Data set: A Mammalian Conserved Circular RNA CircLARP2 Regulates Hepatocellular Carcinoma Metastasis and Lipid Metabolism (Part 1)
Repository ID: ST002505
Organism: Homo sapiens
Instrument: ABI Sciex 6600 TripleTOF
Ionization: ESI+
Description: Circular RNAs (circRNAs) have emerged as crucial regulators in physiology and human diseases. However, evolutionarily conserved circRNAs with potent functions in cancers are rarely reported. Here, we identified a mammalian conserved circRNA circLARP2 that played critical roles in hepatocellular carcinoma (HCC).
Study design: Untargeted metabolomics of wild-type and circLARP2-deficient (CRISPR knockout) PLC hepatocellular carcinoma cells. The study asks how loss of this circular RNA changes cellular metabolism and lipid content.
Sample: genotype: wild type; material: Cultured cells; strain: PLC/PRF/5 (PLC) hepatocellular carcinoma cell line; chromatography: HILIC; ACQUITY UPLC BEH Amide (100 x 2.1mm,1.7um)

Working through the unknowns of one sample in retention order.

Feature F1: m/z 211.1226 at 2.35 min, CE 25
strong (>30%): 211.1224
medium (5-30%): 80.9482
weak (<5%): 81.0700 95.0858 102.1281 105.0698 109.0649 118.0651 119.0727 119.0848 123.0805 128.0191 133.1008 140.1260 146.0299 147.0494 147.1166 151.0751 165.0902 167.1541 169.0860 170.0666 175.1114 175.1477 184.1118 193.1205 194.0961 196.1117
Ion formula probably C14H15N2+.

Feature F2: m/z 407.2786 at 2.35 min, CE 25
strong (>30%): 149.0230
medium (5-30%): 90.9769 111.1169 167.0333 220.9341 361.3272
Likely formula C24H38O5 ([M+H]+, ion C24H39O5+). Class: Benzene and substituted derivatives.
Chance of each structure for C24H38O5 [M+H]+: CCCCC(CC)COC(=O)c1ccccc1C(=O)OCC(CC)CC(O)CC, p=0.05; CCCCCCCCOC(=O)c1ccccc1C(=O)OCCCCCCCCO (in silico), p=0.05; something else, p=0.90
Peak assignments: 167.0333: C8H7O4+; 149.0230: C8H5O3+; 111.1169: C8H15+

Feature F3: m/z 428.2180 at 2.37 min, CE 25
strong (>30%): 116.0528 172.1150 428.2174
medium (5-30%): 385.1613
Tentative formulas, best first: C24H34N3S2+ (score 0.17, explains 55%).

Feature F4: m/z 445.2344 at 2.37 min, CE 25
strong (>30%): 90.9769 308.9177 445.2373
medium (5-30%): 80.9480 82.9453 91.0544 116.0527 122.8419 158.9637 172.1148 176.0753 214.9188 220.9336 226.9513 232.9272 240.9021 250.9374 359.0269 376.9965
Ion formula C24H38KO5+; adduct and structure open. This ion alone may not settle the call. Some main peaks are unassigned, so the spectrum may be mixed.

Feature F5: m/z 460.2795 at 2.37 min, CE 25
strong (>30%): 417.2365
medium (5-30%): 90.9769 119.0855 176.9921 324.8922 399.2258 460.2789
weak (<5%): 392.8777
A weak lead: LPE O-16:1, C21H44NO6P, [M+Na]+.
Peak assignments: 460.2789: C21H44NNaO6P+ precursor; 417.2365: C19H39NaO6P+ loss of C2H5N; 176.9921: C3H7NaO5P+; 119.0855: C9H11+

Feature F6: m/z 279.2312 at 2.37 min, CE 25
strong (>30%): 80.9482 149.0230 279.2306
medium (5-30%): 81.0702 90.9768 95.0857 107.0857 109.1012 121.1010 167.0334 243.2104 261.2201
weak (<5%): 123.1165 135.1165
Ion formula C18H31O2+; adduct and structure open. Some main peaks are unassigned, so the spectrum may be mixed. The spectrum may be mixed.

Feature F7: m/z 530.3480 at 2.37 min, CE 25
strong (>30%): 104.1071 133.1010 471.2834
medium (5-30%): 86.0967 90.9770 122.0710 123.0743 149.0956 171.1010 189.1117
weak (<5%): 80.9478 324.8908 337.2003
Fragments with one fitting formula: 133.1010 C10H13+, 122.0710 C6H8N3+, 104.1071 C5H14NO+, 86.0967 C5H12N+. Possible markers: 104.1071 (choline).

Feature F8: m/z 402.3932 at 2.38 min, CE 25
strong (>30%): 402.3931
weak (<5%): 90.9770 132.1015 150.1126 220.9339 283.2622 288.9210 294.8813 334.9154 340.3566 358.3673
Ion formula C24H52NO3+; adduct and structure open. This scan alone may not settle the call.

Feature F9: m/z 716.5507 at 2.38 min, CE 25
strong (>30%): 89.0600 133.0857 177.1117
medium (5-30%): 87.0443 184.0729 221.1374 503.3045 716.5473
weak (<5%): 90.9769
Likely formula C36H74O12 ([M+NH4]+, ion C36H78NO12+).
Chance of each structure for C36H74O12 [M+NH4]+: CCCCCCCCCCCCCCOCCOCCOCCOCCOCCOCCOCCOCCOCCOCCOCCO, p=0.46; something else, p=0.54
Peak assignments: 716.5473: C36H78NO12+ precursor; 177.1117: C8H17O4+; 133.0857: C6H13O3+; 89.0600: C4H9O2+; 87.0443: C4H7O2+

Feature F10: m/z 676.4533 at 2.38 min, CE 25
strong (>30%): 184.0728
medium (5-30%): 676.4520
Ion formula probably C35H67NO9P+.
Peak assignments: 676.4520: C35H67NO9P+ precursor; 184.0728: C5H15NO4P+

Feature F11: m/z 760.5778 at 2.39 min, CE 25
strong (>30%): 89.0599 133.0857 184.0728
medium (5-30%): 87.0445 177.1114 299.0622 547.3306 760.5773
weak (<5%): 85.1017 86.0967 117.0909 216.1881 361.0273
Fragments with one fitting formula: 133.0857 C6H13O3+, 89.0599 C4H9O2+, 87.0445 C4H7O2+. Possible markers: 133.0857 (polyethylene glycol unit), 89.0599 (polyethylene glycol unit).

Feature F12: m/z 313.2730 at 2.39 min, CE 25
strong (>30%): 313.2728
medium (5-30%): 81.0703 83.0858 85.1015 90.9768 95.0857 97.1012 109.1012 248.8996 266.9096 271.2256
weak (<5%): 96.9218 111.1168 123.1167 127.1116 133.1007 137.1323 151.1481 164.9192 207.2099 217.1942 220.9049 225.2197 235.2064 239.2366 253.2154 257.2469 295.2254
Ion formula C19H37O3+; adduct and structure open.
Peak assignments: 313.2728: C19H37O3+ precursor; 257.2469: C16H33O2+ loss of C3H4O; 253.2154: C16H29O2+ loss of C3H8O; 239.2366: C16H31O+ loss of C3H6O2; 235.2064: C16H27O+ loss of C3H10O2; 217.1942: C16H25+ loss of C3H12O3; 207.2099: C15H27+ loss of C4H10O3; 151.1481: C11H19+ loss of C8H18O3; 137.1323: C10H17+ loss of C9H20O3; 133.1007: C10H13+ loss of C9H24O3; 127.1116: C8H15O+ loss of C11H22O2; 123.1167: C9H15+ loss of C10H22O3; 111.1168: C8H15+; 109.1012: C8H13+; 97.1012: C7H13+; 95.0857: C7H11+; 85.1015: C6H13+; 83.0858: C6H11+; 81.0703: C6H9+

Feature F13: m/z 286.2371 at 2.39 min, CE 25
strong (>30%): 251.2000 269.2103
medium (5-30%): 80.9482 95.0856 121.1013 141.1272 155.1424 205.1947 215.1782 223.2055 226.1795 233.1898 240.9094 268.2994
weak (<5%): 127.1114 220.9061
Likely formula C16H28O3 ([M+NH4]+, ion C16H32NO3+).
Peak assignments: 269.2103: C16H29O3+ loss of NH3; 251.2000: C16H27O2+ loss of H2O + NH3; 233.1898: C16H25O+ loss of 2 H2O + NH3; 226.1795: C13H24NO2+ loss of C3H8O; 223.2055: C15H27O+ loss of CH5NO2; 205.1947: C15H25+ loss of CH7NO3; 155.1424: C10H19O+ loss of C6H13NO2; 141.1272: C9H17O+ loss of C7H15NO2; 127.1114: C8H15O+ loss of C8H17NO2; 121.1013: C9H13+ loss of C7H19NO3; 95.0856: C7H11+ loss of C9H21NO3

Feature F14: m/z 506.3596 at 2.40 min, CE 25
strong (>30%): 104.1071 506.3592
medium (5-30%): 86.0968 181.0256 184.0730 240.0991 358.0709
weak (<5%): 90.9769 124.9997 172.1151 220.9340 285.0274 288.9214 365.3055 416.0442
Likely formula C26H52NO6P ([M+H]+, ion C26H53NO6P+).
Peak assignments: 506.3592: C26H53NO6P+ precursor; 365.3055: C23H41O3+ loss of C3H12NO3P; 240.0991: C8H19NO5P+; 184.0730: C5H15NO4P+; 181.0256: C5H10O5P+; 124.9997: C2H6O4P+; 104.1071: C5H14NO+; 86.0968: C5H12N+

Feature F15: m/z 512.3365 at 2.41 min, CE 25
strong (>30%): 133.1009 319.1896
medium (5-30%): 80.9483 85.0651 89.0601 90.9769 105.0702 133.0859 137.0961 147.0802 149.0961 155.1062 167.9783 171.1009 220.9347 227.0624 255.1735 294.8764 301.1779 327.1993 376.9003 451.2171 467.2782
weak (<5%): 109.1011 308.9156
Fragments with one fitting formula: 155.1062 C9H15O2+, 149.0961 C10H13O+, 147.0802 C10H11O+, 137.0961 C9H13O+, 133.1009 C10H13+, 133.0859 C6H13O3+, 105.0702 C8H9+, 89.0601 C4H9O2+, 85.0651 C5H9O+. Tentative formulas, best first: C31H46NO5+ (score 0.47, explains 55%).

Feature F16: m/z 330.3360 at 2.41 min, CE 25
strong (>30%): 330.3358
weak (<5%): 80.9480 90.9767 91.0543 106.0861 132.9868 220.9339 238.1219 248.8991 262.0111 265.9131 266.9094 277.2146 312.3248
Fragments with one fitting formula: 106.0861 C4H12NO2+, 91.0543 C7H7+. Possible markers: 91.0543 (benzyl or tropylium).

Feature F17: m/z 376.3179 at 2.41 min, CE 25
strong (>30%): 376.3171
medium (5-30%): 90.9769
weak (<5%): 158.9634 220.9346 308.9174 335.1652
Ion formula C22H43NNaO2+; adduct and structure open. This ion alone may not settle the call.

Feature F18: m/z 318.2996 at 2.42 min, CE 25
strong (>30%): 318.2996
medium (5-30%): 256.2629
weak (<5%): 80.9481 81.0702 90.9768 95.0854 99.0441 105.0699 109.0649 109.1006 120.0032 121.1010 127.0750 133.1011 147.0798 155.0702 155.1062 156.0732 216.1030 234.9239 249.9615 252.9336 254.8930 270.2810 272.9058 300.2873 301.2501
Likely formula C18H39NO3 ([M+H]+, ion C18H40NO3+).
Peak assignments: 318.2996: C18H40NO3+ precursor; 256.2629: C16H34NO+ loss of C2H6O2; 155.1062: C9H15O2+ loss of C9H25NO; 133.1011: C10H13+ loss of C8H27NO3; 127.0750: C7H11O2+ loss of C11H29NO; 121.1010: C9H13+ loss of C9H27NO3; 109.1006: C8H13+; 109.0649: C7H9O+; 105.0699: C8H9+; 99.0441: C5H7O2+; 95.0854: C7H11+; 81.0702: C6H9+

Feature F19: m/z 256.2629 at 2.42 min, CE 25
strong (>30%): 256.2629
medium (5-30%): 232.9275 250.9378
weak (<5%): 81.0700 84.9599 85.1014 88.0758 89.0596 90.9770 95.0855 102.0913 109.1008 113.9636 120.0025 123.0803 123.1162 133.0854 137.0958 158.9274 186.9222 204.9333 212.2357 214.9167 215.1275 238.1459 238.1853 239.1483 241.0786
Ion formula probably C16H34NO+. The call may need more than this one scan.
